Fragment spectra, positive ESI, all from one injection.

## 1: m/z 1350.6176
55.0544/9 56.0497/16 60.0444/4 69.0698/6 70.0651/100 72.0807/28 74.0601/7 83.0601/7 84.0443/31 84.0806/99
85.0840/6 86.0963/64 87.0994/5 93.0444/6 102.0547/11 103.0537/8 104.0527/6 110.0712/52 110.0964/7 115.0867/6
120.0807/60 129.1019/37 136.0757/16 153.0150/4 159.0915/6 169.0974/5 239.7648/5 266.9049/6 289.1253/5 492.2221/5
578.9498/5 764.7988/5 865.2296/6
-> By mass alone: 159.0915 C10H11N2+, 136.0757 C8H10NO+, 129.1019 C6H13N2O+, 120.0807 C8H10N+, 115.0867 C5H11N2O+, 110.0964 C7H12N+, 110.0712 C5H8N3+, 103.0537 C8H7+, 102.0547 C4H8NO2+, 93.0444 C5H5N2+, 86.0963 C5H12N+, 84.0806 C5H10N+, 84.0443 C4H6NO+, 83.0601 C4H7N2+, 74.0601 C3H8NO+, 72.0807 C4H10N+, 70.0651 C4H8N+, 69.0698 C5H9+, 56.0497 C3H6N+, 55.0544 C4H7+. Often a marker: 136.0757 (tyrosine immonium), 120.0807 (phenylalanine immonium), 110.0712 (histidine immonium); isomers are possible. Observed at 295 s.

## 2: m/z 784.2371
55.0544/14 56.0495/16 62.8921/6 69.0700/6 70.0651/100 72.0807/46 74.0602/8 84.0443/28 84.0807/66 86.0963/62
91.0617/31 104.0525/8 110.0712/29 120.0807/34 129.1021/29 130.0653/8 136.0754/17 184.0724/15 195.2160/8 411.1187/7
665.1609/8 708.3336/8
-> By mass alone: 136.0754 C8H10NO+, 130.0653 C9H8N+, 129.1021 C6H13N2O+, 120.0807 C8H10N+, 110.0712 C5H8N3+, 86.0963 C5H12N+, 84.0807 C5H10N+, 84.0443 C4H6NO+, 74.0602 C3H8NO+, 72.0807 C4H10N+, 70.0651 C4H8N+, 69.0700 C5H9+, 56.0495 C3H6N+, 55.0544 C4H7+. Often a marker: 136.0754 (tyrosine immonium), 120.0807 (phenylalanine immonium), 110.0712 (histidine immonium); isomers are possible. Observed at 295 s.

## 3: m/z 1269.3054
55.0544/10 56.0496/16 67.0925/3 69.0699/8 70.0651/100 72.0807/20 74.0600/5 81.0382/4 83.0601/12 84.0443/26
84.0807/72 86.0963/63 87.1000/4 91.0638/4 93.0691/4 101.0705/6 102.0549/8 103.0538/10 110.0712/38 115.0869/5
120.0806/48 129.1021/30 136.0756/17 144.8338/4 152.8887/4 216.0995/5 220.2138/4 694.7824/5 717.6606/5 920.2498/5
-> By mass alone: 136.0756 C8H10NO+, 129.1021 C6H13N2O+, 120.0806 C8H10N+, 110.0712 C5H8N3+, 103.0538 C8H7+, 102.0549 C4H8NO2+, 101.0705 C4H9N2O+, 86.0963 C5H12N+, 84.0807 C5H10N+, 84.0443 C4H6NO+, 83.0601 C4H7N2+, 74.0600 C3H8NO+, 72.0807 C4H10N+, 70.0651 C4H8N+, 69.0699 C5H9+, 56.0496 C3H6N+, 55.0544 C4H7+. Often a marker: 136.0756 (tyrosine immonium), 120.0806 (phenylalanine immonium), 110.0712 (histidine immonium); isomers are possible. Observed at 296 s.

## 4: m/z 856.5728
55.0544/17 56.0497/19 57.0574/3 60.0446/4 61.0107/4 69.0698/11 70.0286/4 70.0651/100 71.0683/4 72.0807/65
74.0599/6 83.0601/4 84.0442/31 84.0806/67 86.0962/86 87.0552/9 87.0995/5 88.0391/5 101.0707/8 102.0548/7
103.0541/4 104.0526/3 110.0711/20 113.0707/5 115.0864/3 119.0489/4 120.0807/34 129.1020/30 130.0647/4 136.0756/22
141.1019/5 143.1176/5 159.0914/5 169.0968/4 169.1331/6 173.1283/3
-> By mass alone: 169.1331 C9H17N2O+, 159.0914 C10H11N2+, 141.1019 C7H13N2O+, 136.0756 C8H10NO+, 129.1020 C6H13N2O+, 120.0807 C8H10N+, 113.0707 C5H9N2O+, 110.0711 C5H8N3+, 102.0548 C4H8NO2+, 101.0707 C4H9N2O+, 88.0391 C3H6NO2+, 87.0552 C3H7N2O+, 86.0962 C5H12N+, 84.0806 C5H10N+, 84.0442 C4H6NO+, 74.0599 C3H8NO+, 72.0807 C4H10N+, 70.0651 C4H8N+, 69.0698 C5H9+, 56.0497 C3H6N+, 55.0544 C4H7+. Often a marker: 136.0756 (tyrosine immonium), 120.0807 (phenylalanine immonium), 110.0711 (histidine immonium); isomers are possible. Observed at 296 s.

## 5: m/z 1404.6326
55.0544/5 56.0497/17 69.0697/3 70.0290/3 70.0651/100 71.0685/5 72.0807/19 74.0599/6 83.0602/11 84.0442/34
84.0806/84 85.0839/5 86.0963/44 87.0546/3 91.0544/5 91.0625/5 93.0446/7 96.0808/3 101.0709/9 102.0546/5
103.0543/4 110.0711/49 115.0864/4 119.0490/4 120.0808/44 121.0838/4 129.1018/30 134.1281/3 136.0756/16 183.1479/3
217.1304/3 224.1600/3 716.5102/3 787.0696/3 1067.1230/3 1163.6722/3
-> By mass alone: 136.0756 C8H10NO+, 129.1018 C6H13N2O+, 120.0808 C8H10N+, 110.0711 C5H8N3+, 101.0709 C4H9N2O+, 93.0446 C5H5N2+, 86.0963 C5H12N+, 84.0806 C5H10N+, 84.0442 C4H6NO+, 83.0602 C4H7N2+, 74.0599 C3H8NO+, 72.0807 C4H10N+, 70.0651 C4H8N+, 56.0497 C3H6N+. Often a marker: 136.0756 (tyrosine immonium), 120.0808 (phenylalanine immonium), 110.0711 (histidine immonium); isomers are possible. Observed at 297 s.

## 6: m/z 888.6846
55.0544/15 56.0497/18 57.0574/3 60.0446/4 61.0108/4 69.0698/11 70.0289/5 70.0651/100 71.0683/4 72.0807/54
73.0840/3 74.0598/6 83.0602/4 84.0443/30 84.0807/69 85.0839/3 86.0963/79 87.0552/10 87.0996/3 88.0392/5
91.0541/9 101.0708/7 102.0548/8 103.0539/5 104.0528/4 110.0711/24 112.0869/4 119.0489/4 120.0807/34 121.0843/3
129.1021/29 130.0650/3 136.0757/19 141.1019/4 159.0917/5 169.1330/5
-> By mass alone: 136.0757 C8H10NO+, 129.1021 C6H13N2O+, 120.0807 C8H10N+, 110.0711 C5H8N3+, 102.0548 C4H8NO2+, 101.0708 C4H9N2O+, 91.0541 C7H7+, 88.0392 C3H6NO2+, 87.0552 C3H7N2O+, 86.0963 C5H12N+, 84.0807 C5H10N+, 84.0443 C4H6NO+, 74.0598 C3H8NO+, 72.0807 C4H10N+, 70.0651 C4H8N+, 69.0698 C5H9+, 56.0497 C3H6N+, 55.0544 C4H7+. Often a marker: 136.0757 (tyrosine immonium), 120.0807 (phenylalanine immonium), 110.0711 (histidine immonium); isomers are possible. Observed at 297 s.

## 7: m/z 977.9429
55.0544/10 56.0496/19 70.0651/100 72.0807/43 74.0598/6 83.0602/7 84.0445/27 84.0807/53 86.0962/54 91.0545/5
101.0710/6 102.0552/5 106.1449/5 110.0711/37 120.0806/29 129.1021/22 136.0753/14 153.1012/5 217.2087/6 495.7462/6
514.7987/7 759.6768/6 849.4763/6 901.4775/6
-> By mass alone: 136.0753 C8H10NO+, 129.1021 C6H13N2O+, 120.0806 C8H10N+, 110.0711 C5H8N3+, 102.0552 C4H8NO2+, 101.0710 C4H9N2O+, 91.0545 C7H7+, 86.0962 C5H12N+, 84.0807 C5H10N+, 84.0445 C4H6NO+, 83.0602 C4H7N2+, 74.0598 C3H8NO+, 72.0807 C4H10N+, 70.0651 C4H8N+, 56.0496 C3H6N+, 55.0544 C4H7+. Often a marker: 120.0806 (phenylalanine immonium), 110.0711 (histidine immonium), 86.0962 (leucine or isoleucine immonium); isomers are possible. Observed at 297 s.

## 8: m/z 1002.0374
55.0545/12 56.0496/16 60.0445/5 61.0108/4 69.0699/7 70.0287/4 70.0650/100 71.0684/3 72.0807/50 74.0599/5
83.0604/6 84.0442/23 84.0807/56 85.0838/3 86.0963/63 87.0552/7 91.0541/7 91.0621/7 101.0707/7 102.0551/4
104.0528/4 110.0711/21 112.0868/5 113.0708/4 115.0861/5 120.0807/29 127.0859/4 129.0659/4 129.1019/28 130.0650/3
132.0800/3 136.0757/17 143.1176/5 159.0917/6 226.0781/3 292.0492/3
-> By mass alone: 159.0917 C10H11N2+, 136.0757 C8H10NO+, 129.1019 C6H13N2O+, 120.0807 C8H10N+, 110.0711 C5H8N3+, 101.0707 C4H9N2O+, 91.0541 C7H7+, 87.0552 C3H7N2O+, 86.0963 C5H12N+, 84.0807 C5H10N+, 84.0442 C4H6NO+, 83.0604 C4H7N2+, 74.0599 C3H8NO+, 72.0807 C4H10N+, 70.0650 C4H8N+, 69.0699 C5H9+, 56.0496 C3H6N+, 55.0545 C4H7+. Often a marker: 136.0757 (tyrosine immonium), 120.0807 (phenylalanine immonium), 110.0711 (histidine immonium); isomers are possible. Observed at 297 s.

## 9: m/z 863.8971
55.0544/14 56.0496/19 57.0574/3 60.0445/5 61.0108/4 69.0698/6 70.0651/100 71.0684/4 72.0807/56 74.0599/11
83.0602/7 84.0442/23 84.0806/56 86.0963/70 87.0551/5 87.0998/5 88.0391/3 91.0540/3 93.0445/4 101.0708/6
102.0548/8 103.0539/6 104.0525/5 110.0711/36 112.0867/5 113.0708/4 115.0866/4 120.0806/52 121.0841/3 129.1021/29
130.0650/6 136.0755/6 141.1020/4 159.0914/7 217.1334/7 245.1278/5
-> By mass alone: 159.0914 C10H11N2+, 136.0755 C8H10NO+, 130.0650 C9H8N+, 129.1021 C6H13N2O+, 120.0806 C8H10N+, 110.0711 C5H8N3+, 103.0539 C8H7+, 102.0548 C4H8NO2+, 101.0708 C4H9N2O+, 87.0551 C3H7N2O+, 86.0963 C5H12N+, 84.0806 C5H10N+, 84.0442 C4H6NO+, 83.0602 C4H7N2+, 74.0599 C3H8NO+, 72.0807 C4H10N+, 70.0651 C4H8N+, 69.0698 C5H9+, 56.0496 C3H6N+, 55.0544 C4H7+. Often a marker: 120.0806 (phenylalanine immonium), 110.0711 (histidine immonium), 86.0963 (leucine or isoleucine immonium); isomers are possible. Observed at 298 s.

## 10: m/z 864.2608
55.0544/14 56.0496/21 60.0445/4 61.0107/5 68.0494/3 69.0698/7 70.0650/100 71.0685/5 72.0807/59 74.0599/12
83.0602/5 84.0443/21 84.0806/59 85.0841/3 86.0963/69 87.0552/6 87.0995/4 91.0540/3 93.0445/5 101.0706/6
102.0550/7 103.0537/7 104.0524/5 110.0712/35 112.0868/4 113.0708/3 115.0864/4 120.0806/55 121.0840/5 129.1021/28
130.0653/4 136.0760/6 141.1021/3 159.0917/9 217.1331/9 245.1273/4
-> By mass alone: 159.0917 C10H11N2+, 136.0760 C8H10NO+, 129.1021 C6H13N2O+, 120.0806 C8H10N+, 110.0712 C5H8N3+, 103.0537 C8H7+, 102.0550 C4H8NO2+, 101.0706 C4H9N2O+, 93.0445 C5H5N2+, 87.0552 C3H7N2O+, 86.0963 C5H12N+, 84.0806 C5H10N+, 84.0443 C4H6NO+, 83.0602 C4H7N2+, 74.0599 C3H8NO+, 72.0807 C4H10N+, 70.0650 C4H8N+, 69.0698 C5H9+, 56.0496 C3H6N+, 55.0544 C4H7+. Often a marker: 120.0806 (phenylalanine immonium), 110.0712 (histidine immonium), 86.0963 (leucine or isoleucine immonium); isomers are possible. Observed at 298 s.

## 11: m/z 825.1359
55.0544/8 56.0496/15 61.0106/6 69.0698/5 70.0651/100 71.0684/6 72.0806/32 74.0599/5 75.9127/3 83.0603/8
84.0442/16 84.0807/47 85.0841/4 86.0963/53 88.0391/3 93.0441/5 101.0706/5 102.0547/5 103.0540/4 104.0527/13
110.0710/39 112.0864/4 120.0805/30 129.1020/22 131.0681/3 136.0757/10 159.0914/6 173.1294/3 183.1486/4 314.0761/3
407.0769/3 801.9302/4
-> By mass alone: 159.0914 C10H11N2+, 136.0757 C8H10NO+, 129.1020 C6H13N2O+, 120.0805 C8H10N+, 110.0710 C5H8N3+, 101.0706 C4H9N2O+, 93.0441 C5H5N2+, 86.0963 C5H12N+, 84.0807 C5H10N+, 84.0442 C4H6NO+, 83.0603 C4H7N2+, 74.0599 C3H8NO+, 72.0806 C4H10N+, 70.0651 C4H8N+, 69.0698 C5H9+, 56.0496 C3H6N+, 55.0544 C4H7+. Often a marker: 120.0805 (phenylalanine immonium), 110.0710 (histidine immonium), 86.0963 (leucine or isoleucine immonium); isomers are possible. Observed at 298 s.

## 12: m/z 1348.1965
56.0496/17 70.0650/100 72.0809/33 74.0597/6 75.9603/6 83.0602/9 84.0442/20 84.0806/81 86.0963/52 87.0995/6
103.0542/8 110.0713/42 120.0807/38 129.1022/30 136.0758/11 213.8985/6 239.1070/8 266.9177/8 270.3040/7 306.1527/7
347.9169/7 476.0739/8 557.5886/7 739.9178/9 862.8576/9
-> By mass alone: 136.0758 C8H10NO+, 129.1022 C6H13N2O+, 120.0807 C8H10N+, 110.0713 C5H8N3+, 103.0542 C8H7+, 86.0963 C5H12N+, 84.0806 C5H10N+, 84.0442 C4H6NO+, 83.0602 C4H7N2+, 74.0597 C3H8NO+, 72.0809 C4H10N+, 70.0650 C4H8N+, 56.0496 C3H6N+. Often a marker: 120.0807 (phenylalanine immonium), 110.0713 (histidine immonium), 86.0963 (leucine or isoleucine immonium); isomers are possible. Observed at 299 s.

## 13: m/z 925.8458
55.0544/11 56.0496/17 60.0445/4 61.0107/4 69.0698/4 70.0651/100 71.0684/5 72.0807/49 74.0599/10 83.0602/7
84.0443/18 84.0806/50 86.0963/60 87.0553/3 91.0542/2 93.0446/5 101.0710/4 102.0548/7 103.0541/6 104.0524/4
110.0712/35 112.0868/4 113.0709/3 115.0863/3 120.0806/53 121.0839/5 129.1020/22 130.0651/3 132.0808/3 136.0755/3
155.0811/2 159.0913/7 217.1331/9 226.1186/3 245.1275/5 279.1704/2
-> By mass alone: 159.0913 C10H11N2+, 129.1020 C6H13N2O+, 120.0806 C8H10N+, 110.0712 C5H8N3+, 103.0541 C8H7+, 102.0548 C4H8NO2+, 86.0963 C5H12N+, 84.0806 C5H10N+, 84.0443 C4H6NO+, 83.0602 C4H7N2+, 74.0599 C3H8NO+, 72.0807 C4H10N+, 70.0651 C4H8N+, 56.0496 C3H6N+, 55.0544 C4H7+. Often a marker: 120.0806 (phenylalanine immonium), 110.0712 (histidine immonium), 86.0963 (leucine or isoleucine immonium); isomers are possible. Observed at 299 s.

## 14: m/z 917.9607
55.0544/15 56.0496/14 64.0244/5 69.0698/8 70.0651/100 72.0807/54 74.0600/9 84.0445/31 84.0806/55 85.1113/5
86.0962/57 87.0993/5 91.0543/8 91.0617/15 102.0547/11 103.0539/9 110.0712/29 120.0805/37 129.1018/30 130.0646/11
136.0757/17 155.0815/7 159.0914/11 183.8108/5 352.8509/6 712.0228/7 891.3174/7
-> By mass alone: 159.0914 C10H11N2+, 155.0815 C7H11N2O2+, 136.0757 C8H10NO+, 130.0646 C9H8N+, 129.1018 C6H13N2O+, 120.0805 C8H10N+, 110.0712 C5H8N3+, 103.0539 C8H7+, 102.0547 C4H8NO2+, 91.0543 C7H7+, 86.0962 C5H12N+, 84.0806 C5H10N+, 84.0445 C4H6NO+, 74.0600 C3H8NO+, 72.0807 C4H10N+, 70.0651 C4H8N+, 69.0698 C5H9+, 56.0496 C3H6N+, 55.0544 C4H7+. Often a marker: 136.0757 (tyrosine immonium), 120.0805 (phenylalanine immonium), 110.0712 (histidine immonium); isomers are possible. Observed at 300 s.

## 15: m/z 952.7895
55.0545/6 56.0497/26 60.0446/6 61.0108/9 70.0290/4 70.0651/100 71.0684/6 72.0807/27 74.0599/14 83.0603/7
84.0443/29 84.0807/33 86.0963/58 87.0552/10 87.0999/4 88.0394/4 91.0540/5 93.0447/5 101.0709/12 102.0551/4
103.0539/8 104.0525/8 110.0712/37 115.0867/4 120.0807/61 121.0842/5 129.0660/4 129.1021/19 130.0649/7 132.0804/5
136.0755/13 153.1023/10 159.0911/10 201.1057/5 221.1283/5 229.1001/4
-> By mass alone: 159.0911 C10H11N2+, 153.1023 C8H13N2O+, 136.0755 C8H10NO+, 132.0804 C9H10N+, 130.0649 C9H8N+, 129.1021 C6H13N2O+, 120.0807 C8H10N+, 110.0712 C5H8N3+, 103.0539 C8H7+, 101.0709 C4H9N2O+, 87.0552 C3H7N2O+, 86.0963 C5H12N+, 84.0807 C5H10N+, 84.0443 C4H6NO+, 83.0603 C4H7N2+, 74.0599 C3H8NO+, 72.0807 C4H10N+, 70.0651 C4H8N+, 60.0446 C2H6NO+, 56.0497 C3H6N+, 55.0545 C4H7+. Often a marker: 120.0807 (phenylalanine immonium), 110.0712 (histidine immonium), 86.0963 (leucine or isoleucine immonium); isomers are possible. Observed at 300 s.

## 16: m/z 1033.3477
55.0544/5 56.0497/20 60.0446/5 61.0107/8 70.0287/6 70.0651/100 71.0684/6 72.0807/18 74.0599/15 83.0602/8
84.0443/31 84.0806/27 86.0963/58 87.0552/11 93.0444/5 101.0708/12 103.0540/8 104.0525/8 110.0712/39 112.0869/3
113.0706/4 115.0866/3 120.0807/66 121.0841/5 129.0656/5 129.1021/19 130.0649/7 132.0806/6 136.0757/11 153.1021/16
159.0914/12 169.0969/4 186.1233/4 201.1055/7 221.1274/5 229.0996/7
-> By mass alone: 159.0914 C10H11N2+, 153.1021 C8H13N2O+, 136.0757 C8H10NO+, 132.0806 C9H10N+, 130.0649 C9H8N+, 129.1021 C6H13N2O+, 129.0656 C5H9N2O2+, 120.0807 C8H10N+, 110.0712 C5H8N3+, 103.0540 C8H7+, 101.0708 C4H9N2O+, 87.0552 C3H7N2O+, 86.0963 C5H12N+, 84.0806 C5H10N+, 84.0443 C4H6NO+, 83.0602 C4H7N2+, 74.0599 C3H8NO+, 72.0807 C4H10N+, 70.0651 C4H8N+, 70.0287 C3H4NO+, 60.0446 C2H6NO+, 56.0497 C3H6N+, 55.0544 C4H7+. Often a marker: 120.0807 (phenylalanine immonium), 110.0712 (histidine immonium), 86.0963 (leucine or isoleucine immonium); isomers are possible. Observed at 300 s.

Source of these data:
Source: Mus musculus
MS platform: Q Exactive
Study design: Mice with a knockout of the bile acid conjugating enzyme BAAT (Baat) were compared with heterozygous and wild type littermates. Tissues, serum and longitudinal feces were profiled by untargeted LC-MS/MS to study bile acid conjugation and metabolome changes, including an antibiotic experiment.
Extract: 70% methanol
Material: kidney
Genotype: Baat knockout
Data set: BAAT knockout mouse metabolome
